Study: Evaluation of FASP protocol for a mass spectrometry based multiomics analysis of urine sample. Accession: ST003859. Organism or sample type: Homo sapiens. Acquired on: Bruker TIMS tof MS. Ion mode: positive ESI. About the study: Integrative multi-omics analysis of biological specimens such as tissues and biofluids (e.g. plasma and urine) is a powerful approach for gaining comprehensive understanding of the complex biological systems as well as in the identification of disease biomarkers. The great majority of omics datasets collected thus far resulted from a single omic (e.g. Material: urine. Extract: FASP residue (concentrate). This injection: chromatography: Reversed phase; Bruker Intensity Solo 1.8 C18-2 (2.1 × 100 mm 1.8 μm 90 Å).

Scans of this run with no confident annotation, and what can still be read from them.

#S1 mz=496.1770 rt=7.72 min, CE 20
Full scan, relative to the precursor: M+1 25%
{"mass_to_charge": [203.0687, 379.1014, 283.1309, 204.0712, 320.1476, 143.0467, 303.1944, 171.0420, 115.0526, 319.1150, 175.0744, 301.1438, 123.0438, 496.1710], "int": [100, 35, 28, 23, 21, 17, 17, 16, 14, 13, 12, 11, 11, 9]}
Mass differences fit C6H8O6 to 320.1476. Tentative composition C23H30NO11+.

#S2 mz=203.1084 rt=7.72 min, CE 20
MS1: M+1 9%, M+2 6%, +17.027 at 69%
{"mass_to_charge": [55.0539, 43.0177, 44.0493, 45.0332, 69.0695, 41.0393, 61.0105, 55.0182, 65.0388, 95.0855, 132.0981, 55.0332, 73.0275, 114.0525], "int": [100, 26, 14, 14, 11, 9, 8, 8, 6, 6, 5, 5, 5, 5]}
Tentative composition C10H19O2S+. This spectrum alone may not be enough to confirm it.

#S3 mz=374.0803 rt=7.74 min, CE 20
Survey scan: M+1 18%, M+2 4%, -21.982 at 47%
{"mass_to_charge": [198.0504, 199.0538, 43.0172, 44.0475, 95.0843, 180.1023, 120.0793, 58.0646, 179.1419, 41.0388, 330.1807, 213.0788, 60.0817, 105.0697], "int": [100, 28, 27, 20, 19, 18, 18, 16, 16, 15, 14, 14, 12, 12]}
Mass differences fit C6H8O6 to 198.0504. Likely formula C16H17NO8 ([M+Na]+, ion C16H17NNaO8+). Another ion of the same compound would help confirm this.

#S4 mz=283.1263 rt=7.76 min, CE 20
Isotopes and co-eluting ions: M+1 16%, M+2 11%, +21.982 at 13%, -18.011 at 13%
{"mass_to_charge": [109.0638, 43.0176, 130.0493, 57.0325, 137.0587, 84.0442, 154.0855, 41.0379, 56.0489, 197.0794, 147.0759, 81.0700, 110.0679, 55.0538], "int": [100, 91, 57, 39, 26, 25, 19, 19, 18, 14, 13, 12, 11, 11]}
Mass differences fit C5H7NO3 to 154.0855. Tentative composition C13H19N2O5+.

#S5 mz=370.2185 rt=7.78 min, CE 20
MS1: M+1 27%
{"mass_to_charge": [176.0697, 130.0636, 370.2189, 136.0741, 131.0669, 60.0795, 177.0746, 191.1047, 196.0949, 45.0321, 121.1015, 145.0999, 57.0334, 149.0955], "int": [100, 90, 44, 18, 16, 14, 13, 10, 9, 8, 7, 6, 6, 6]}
Small ions: 149.0955 C10H13O+, 145.0999 C11H13+, 57.0334 C3H5O+. No confident formula. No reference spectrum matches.

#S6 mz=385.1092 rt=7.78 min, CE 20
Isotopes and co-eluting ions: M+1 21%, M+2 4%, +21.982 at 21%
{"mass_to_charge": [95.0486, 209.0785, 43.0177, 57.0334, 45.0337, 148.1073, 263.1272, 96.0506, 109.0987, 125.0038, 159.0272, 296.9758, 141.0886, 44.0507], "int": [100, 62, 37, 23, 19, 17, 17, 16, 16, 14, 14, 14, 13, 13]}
Mass differences fit C6H8O6 to 209.0785. Tentative composition C17H21O10+.

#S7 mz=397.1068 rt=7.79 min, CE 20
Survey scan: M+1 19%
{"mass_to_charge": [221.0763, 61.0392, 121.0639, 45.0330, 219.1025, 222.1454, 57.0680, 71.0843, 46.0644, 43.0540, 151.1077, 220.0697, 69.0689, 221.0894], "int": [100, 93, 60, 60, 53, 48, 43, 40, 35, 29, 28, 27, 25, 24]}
Mass differences fit C6H8O6 to 221.0763. Tentative composition C16H22NaO10+.

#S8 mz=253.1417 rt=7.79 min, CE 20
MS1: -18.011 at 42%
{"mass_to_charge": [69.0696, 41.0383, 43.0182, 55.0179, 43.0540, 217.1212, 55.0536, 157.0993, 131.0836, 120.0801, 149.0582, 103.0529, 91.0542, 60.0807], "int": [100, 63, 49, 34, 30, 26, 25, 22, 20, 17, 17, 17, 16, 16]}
Mass differences fit 2 H2O to 217.1212. Small ions: 120.0801 C8H10N+, 69.0696 C5H9+, 60.0807 C3H10N+, 55.0536 C4H7+, 55.0179 C3H3O+, 43.0540 C3H7+, 41.0383 C3H5+. Often a marker: 120.0801 (phenylalanine immonium); isomers are possible. No confident formula. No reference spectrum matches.

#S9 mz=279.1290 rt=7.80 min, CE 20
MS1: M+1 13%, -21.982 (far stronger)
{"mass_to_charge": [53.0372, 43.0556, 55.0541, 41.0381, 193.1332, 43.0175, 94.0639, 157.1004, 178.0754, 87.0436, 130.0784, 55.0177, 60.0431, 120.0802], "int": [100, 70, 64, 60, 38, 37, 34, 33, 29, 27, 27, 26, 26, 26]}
Tentative composition C12H20N2NaO4+. Another ion of the same compound would help confirm this.

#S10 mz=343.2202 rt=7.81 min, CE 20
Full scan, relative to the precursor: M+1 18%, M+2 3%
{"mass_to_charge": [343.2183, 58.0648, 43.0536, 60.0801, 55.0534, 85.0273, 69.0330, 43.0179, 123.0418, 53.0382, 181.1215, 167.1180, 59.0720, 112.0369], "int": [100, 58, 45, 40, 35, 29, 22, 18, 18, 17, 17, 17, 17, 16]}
Small ions: 85.0273 C4H5O2+, 69.0330 C4H5O+, 60.0801 C3H10N+, 58.0648 C3H8N+, 55.0534 C4H7+, 53.0382 C4H5+, 43.0536 C3H7+, 43.0179 C2H3O+. Often a marker: 85.0273 (the acylcarnitine marker); isomers are possible. Formula candidates: C17H31N2O5+, score 0.14. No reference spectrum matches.

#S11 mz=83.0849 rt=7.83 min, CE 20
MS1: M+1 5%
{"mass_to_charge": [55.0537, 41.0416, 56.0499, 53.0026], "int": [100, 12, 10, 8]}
Mass differences fit C2H4 to 55.0537. The ion is C6H11+. A better scan would help confirm this.
Ranked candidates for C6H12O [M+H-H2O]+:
7% 3-Hexen-1-ol, CCC=CCCO
5% 1-hexen-3-ol, C=CC(O)CCC
4% 1-Methylcyclopentanol, CC1(O)CCCC1
3% Cyclohexanol, OC1CCCCC1
3% 3-Methyl-1-penten-3-ol, C=CC(C)(O)CC
78% none of these

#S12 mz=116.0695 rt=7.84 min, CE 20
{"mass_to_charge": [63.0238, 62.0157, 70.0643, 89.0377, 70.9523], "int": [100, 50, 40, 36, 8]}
Mass differences fit CH2O2 to 70.0643. Likely formula C5H9NO2 ([M+H]+, ion C5H10NO2+).

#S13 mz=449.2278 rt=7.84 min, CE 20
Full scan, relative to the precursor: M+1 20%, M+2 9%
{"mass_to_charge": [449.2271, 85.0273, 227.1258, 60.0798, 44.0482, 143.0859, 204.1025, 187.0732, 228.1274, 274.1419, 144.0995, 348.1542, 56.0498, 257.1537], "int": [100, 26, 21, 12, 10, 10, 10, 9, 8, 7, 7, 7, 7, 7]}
Small ions: 85.0273 C4H5O2+. Often a marker: 85.0273 (the acylcarnitine marker); isomers are possible. No confident formula. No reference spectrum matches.

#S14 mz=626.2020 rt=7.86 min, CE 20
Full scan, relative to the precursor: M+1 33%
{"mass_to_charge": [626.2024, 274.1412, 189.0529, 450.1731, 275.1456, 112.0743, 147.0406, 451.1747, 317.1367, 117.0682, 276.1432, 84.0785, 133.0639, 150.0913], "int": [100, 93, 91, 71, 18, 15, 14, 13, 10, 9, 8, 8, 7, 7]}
Mass differences fit C6H8O6 to 450.1731. Likely formula C28H35NO15 ([M+H]+, ion C28H36NO15+).

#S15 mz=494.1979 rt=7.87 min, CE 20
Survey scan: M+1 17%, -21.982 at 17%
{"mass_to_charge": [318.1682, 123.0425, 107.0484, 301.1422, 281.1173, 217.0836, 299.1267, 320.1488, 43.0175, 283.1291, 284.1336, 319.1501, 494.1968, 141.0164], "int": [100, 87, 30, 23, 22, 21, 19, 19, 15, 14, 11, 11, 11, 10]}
Mass differences fit C6H8O6 to 318.1682. Small ions: 107.0484 C7H7O+, 43.0175 C2H3O+. No confident formula. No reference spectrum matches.

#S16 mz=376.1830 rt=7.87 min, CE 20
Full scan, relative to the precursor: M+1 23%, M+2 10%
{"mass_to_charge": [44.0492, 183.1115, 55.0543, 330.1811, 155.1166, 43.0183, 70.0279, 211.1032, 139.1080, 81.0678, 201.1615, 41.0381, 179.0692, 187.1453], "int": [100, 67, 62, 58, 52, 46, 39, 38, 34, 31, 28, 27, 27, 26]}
Tentative composition C19H26N3O5+.

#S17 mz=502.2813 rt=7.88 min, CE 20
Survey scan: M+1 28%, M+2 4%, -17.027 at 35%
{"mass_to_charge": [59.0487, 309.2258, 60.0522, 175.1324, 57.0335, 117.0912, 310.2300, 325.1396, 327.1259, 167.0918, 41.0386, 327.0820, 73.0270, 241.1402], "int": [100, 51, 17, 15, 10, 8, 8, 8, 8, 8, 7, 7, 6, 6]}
Small ions: 167.0918 C7H11N4O+, 59.0487 C3H7O+, 57.0335 C3H5O+, 41.0386 C3H5+. No confident formula. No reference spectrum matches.

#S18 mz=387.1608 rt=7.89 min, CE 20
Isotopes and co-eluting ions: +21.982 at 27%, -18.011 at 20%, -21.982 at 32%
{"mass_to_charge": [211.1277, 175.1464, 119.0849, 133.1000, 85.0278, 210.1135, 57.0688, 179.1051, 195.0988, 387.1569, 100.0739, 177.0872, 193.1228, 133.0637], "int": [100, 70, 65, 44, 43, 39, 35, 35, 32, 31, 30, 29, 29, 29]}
Small ions: 133.1000 C10H13+, 119.0849 C9H11+, 85.0278 C4H5O2+. No confident formula. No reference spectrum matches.

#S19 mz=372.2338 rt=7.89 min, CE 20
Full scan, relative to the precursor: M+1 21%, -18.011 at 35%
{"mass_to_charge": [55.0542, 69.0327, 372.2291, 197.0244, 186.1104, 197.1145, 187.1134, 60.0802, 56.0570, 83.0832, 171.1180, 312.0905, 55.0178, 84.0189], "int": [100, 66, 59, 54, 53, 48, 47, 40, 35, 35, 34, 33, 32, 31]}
Small ions: 69.0327 C4H5O+, 60.0802 C3H10N+, 55.0542 C4H7+, 55.0178 C3H3O+. No confident formula. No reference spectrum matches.

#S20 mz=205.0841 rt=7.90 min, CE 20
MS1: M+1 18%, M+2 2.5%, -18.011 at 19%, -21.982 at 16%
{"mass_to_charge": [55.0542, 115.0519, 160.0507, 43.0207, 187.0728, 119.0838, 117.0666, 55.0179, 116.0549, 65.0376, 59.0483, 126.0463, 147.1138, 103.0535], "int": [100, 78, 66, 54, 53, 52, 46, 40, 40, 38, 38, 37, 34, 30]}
Mass differences fit C3H2O3 to 119.0838. Tentative composition C12H13O3+.

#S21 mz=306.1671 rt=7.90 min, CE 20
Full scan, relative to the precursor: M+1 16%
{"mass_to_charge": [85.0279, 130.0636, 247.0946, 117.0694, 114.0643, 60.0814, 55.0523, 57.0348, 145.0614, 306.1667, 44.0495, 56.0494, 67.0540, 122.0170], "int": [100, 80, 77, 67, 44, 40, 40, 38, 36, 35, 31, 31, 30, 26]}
Mass differences fit C3H9N to 247.0946. Tentative composition C17H24NO4+.

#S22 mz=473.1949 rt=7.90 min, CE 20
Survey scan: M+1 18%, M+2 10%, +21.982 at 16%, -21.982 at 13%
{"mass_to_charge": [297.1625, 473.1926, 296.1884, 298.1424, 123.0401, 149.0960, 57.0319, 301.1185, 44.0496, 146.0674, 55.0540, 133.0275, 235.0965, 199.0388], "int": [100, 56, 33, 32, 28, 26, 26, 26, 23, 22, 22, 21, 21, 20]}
Small ions: 55.0540 C4H7+, 44.0496 C2H6N+. No confident formula. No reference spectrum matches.

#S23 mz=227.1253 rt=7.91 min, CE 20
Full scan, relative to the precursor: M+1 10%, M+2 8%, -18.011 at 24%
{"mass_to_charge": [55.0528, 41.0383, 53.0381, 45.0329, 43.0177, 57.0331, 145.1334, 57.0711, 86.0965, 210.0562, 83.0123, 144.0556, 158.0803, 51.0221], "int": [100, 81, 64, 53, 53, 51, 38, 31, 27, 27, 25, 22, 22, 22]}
Small ions: 158.0803 C7H12NO3+, 57.0331 C3H5O+, 53.0381 C4H5+, 51.0221 C4H3+, 45.0329 C2H5O+, 43.0177 C2H3O+, 41.0383 C3H5+. No confident formula. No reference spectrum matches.

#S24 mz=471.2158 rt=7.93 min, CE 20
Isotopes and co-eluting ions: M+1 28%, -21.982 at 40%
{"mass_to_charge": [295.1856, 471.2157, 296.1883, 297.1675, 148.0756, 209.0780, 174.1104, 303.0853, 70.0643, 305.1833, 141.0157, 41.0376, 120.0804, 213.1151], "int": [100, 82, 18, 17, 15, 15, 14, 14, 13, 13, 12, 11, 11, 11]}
Mass differences fit C6H8O6 to 295.1856. Small ions: 120.0804 C8H10N+, 70.0643 C4H8N+. No confident formula. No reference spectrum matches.

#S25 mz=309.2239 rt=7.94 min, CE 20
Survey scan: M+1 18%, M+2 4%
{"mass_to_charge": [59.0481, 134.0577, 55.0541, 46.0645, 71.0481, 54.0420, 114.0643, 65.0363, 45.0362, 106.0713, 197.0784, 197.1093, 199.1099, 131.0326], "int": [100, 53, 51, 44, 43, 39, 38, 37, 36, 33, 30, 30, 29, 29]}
Small ions: 55.0541 C4H7+, 46.0645 C2H8N+. No confident formula. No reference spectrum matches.

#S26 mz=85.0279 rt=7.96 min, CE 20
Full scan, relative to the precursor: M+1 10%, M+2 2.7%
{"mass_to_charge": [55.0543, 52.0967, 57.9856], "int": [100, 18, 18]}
The ion is C4H5O2+. May be an in-source fragment. Some main peaks are unassigned, so the spectrum may be mixed.

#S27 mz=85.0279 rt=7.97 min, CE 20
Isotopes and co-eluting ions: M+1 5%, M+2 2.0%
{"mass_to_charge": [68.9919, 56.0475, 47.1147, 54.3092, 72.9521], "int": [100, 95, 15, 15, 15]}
Tentative composition C4H5O2+. May be an in-source fragment. Some main peaks are unassigned, so the spectrum may be mixed.

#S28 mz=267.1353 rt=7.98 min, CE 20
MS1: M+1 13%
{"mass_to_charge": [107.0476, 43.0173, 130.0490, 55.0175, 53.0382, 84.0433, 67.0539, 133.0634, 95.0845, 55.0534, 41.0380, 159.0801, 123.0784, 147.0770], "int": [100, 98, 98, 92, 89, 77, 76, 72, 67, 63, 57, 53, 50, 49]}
Small ions: 133.0634 C9H9O+, 95.0845 C7H11+, 67.0539 C5H7+, 55.0534 C4H7+, 55.0175 C3H3O+, 53.0382 C4H5+, 43.0173 C2H3O+, 41.0380 C3H5+. No confident formula. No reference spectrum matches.

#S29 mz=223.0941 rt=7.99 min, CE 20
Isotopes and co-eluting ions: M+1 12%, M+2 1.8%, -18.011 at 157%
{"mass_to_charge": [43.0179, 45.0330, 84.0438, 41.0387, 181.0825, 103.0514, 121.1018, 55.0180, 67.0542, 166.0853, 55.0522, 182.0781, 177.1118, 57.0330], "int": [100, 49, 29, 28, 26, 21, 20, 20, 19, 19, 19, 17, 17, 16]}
Tentative composition C12H15O4+.
